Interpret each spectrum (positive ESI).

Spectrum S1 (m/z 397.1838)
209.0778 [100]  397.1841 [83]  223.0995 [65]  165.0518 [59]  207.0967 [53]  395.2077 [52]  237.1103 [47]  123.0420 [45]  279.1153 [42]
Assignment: Likely formula C18H30O8 ([M+Na]+, ion C18H30NaO8+). This scan alone may not settle the call. (p = 0.90). Eluted at 11.9 min.

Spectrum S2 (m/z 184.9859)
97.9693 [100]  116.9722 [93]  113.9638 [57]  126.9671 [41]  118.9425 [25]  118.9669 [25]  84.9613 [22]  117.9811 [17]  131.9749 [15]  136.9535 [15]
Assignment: Reads as inorganic or metal-containing ion. (p = 0.80). Eluted at 12.2 min.

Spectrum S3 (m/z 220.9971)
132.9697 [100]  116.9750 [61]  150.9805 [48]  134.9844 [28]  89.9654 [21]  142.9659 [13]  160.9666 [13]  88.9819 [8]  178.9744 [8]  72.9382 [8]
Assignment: Reads as inorganic or metal-containing ion. (p = 0.80). Eluted at 12.3 min.

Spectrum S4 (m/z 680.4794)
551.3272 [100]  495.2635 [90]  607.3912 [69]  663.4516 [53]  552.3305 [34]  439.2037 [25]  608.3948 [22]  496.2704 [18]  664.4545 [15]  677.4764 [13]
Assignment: Mass differences fit NH3 to 663.4516. Ion formula probably C42H67NO4P+. Eluted at 11.0 min.

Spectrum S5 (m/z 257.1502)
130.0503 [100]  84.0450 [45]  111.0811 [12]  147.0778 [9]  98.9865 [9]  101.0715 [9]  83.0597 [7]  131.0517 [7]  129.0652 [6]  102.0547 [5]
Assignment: Likely formula C12H20N2O4 ([M+H]+, ion C12H21N2O4+). Likely class: Carboxylic acids and derivatives. (p = 0.72). Eluted at 2.9 min.
Structure candidates for C12H20N2O4 [M+H]+, most likely first: N(2)-[(2E)-3-methylhex-2-enoyl]-glutamine, CCCC(C)=CC(=O)NC(CCC(N)=O)C(=O)O, p=0.17; 5-amino-2-(hept-2-enoylamino)-5-oxopentanoic acid, CCCCC=CC(=O)NC(CCC(N)=O)C(=O)O (in silico), p=0.06; other, p=0.77

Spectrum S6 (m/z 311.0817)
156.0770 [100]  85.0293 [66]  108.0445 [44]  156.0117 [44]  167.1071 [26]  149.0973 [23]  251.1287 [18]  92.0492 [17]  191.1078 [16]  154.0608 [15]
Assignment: Tentatively Sulfadimethoxine, COc1cc(NS(=O)(=O)c2ccc(N)cc2)nc(OC)n1 (C12H14N4O4S, [M+H]+). Likely class: Benzene and substituted derivatives. (p = 0.57). Eluted at 3.8 min.
Structure candidates for C12H14N4O4S [M+H]+, most likely first: Sulfadimethoxine, COc1cc(NS(=O)(=O)c2ccc(N)cc2)nc(OC)n1, p=0.57; sulphamoprine, COc1cc(OC)nc(NS(=O)(=O)c2ccc(N)cc2)n1, p=0.15; Sulfadoxine, COc1ncnc(NS(=O)(=O)c2ccc(N)cc2)c1OC, p=0.10; other, p=0.18

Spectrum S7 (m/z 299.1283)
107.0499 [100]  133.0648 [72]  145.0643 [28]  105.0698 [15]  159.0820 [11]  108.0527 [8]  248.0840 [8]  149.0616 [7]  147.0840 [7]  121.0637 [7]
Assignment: Likely Enterolactone, O=C1OCC(Cc2cccc(O)c2)C1Cc1cccc(O)c1 (C18H18O4, [M+H]+). Likely class: Furanoid lignans. (p = 0.88). Eluted at 3.7 min.
Structure candidates for C18H18O4 [M+H]+, most likely first: Enterolactone, O=C1OCC(Cc2cccc(O)c2)C1Cc1cccc(O)c1, p=0.88; other, p=0.12

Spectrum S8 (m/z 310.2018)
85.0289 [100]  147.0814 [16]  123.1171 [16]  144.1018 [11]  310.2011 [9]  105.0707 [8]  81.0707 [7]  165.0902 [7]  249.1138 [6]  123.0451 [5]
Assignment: A weak lead: CAR 10:3, C17H27NO4, [M+H]+. (p = 0.55). Eluted at 3.9 min.

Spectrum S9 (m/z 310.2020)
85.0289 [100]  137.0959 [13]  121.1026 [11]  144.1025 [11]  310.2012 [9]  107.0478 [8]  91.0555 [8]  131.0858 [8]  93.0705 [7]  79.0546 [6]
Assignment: A weak lead: CAR 10:3, C17H27NO4, [M+H]+. (p = 0.61). Eluted at 4.0 min.

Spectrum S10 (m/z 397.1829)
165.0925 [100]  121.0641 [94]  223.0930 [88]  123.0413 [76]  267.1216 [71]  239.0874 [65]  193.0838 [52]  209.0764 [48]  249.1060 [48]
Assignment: Ion formula probably C18H30NaO8+. This scan alone may not settle the call. Eluted at 10.8 min.

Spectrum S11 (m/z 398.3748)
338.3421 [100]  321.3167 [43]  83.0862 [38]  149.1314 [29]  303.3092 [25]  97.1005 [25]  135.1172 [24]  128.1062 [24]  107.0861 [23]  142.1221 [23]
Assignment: Small ions: 135.1172 C10H15+, 107.0861 C8H11+. Eluted at 9.2 min.

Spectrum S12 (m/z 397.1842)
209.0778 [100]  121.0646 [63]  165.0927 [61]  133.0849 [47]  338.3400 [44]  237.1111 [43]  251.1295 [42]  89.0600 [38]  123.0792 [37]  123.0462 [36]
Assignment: Composition C18H30NaO8+; not identified further. This scan alone may not settle the call. Eluted at 10.0 min.

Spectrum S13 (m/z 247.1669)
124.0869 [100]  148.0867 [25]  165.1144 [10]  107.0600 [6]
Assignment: Ion formula probably C12H19N6+. (p = 0.74). Eluted at 12.1 min.

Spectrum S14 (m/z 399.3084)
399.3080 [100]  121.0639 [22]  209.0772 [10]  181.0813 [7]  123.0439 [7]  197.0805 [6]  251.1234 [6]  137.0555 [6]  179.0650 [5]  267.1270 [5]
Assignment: Small ions: 123.0439 C7H7O2+. Eluted at 10.3 min.

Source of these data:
Sample origin: Homo sapiens
Acquired on: maXis
Study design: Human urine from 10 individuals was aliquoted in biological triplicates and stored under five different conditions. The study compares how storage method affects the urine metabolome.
Treatment: storage in freezer for 1 month
Material: urine
Dataset: Urine Storage Study 5.16.22
Accession: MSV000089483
